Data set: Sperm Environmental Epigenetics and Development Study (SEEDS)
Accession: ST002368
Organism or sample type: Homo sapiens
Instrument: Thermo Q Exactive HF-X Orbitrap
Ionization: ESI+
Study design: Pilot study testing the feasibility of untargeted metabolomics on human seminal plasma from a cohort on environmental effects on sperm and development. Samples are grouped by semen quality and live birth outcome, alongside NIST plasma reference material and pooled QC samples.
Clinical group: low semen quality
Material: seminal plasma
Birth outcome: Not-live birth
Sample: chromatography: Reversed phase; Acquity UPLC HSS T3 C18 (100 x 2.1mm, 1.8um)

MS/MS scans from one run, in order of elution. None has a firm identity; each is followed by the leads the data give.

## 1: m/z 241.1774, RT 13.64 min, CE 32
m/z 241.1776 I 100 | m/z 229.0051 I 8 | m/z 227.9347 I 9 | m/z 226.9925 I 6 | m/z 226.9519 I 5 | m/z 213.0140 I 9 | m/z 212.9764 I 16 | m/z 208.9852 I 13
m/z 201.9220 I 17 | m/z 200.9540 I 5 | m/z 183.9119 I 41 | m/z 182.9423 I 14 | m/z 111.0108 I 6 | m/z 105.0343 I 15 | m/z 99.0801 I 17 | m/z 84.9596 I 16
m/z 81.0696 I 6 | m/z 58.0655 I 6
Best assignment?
No formula scored well. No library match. The spectrum may be mixed.

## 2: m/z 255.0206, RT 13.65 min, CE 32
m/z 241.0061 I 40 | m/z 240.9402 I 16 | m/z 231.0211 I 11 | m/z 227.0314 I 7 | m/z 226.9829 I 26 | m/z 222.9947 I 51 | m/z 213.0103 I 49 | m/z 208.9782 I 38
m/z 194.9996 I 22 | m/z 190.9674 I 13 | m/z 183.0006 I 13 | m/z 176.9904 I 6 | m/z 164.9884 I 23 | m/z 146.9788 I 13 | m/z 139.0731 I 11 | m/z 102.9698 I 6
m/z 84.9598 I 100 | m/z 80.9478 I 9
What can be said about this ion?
Probably not a sample metabolite as such: calcium adduct ion, CaC6H15O6S+.

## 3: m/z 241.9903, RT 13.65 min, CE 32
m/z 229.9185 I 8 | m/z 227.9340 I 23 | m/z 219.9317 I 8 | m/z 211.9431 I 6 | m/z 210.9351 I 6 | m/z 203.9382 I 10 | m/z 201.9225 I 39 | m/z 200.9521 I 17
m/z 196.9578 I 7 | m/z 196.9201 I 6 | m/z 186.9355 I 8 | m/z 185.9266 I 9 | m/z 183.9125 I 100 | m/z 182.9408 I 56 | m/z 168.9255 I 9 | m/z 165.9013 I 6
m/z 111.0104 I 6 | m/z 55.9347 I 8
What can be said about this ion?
Reads as inorganic or metal-containing ion. The spectrum may be mixed.

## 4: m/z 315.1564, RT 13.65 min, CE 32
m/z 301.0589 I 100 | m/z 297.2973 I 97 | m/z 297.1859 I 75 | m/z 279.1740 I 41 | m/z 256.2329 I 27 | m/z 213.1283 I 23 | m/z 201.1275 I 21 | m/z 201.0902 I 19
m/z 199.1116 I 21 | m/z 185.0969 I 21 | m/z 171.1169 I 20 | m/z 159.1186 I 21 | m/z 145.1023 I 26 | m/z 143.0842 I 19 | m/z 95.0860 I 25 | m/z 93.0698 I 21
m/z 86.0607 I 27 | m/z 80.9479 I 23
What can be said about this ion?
Small ions: 171.1169 C13H15+, 95.0860 C7H11+, 93.0698 C7H9+, 86.0607 C4H8NO+. No formula scored well. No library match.

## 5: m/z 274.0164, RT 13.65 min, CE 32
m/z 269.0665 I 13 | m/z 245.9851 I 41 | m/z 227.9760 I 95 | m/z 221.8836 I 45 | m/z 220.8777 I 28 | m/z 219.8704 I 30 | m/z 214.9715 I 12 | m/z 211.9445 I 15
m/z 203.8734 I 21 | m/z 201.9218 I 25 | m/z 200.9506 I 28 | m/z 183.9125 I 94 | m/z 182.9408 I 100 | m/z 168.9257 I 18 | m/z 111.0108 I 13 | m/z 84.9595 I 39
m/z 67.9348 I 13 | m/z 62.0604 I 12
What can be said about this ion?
Reads as inorganic or metal-containing ion.

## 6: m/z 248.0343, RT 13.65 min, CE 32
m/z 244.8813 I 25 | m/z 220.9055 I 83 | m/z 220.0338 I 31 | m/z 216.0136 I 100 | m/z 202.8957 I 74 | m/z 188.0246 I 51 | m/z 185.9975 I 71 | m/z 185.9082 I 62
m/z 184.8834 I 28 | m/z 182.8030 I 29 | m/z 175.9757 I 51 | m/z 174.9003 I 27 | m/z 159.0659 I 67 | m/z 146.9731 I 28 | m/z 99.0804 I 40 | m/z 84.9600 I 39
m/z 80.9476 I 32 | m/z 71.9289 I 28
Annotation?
Reads as inorganic or metal-containing ion. The spectrum may be mixed.

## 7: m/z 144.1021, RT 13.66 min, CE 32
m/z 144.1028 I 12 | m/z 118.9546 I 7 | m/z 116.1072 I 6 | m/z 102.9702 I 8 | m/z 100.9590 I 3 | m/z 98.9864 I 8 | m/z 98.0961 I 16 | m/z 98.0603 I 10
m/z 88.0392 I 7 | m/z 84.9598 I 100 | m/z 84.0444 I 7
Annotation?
Ion formula C7H14NO2+; adduct and structure open. Some main peaks are unassigned, so the spectrum may be mixed.

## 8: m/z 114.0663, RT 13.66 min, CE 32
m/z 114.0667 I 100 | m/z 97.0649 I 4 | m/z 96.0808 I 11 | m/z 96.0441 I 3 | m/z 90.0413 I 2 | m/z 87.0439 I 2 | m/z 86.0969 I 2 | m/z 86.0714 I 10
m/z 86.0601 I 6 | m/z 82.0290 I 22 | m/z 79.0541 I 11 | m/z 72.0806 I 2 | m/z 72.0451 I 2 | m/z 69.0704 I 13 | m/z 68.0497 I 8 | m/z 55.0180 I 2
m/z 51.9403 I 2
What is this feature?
Ion formula C4H8N3O+; adduct and structure open. The spectrum may be mixed.
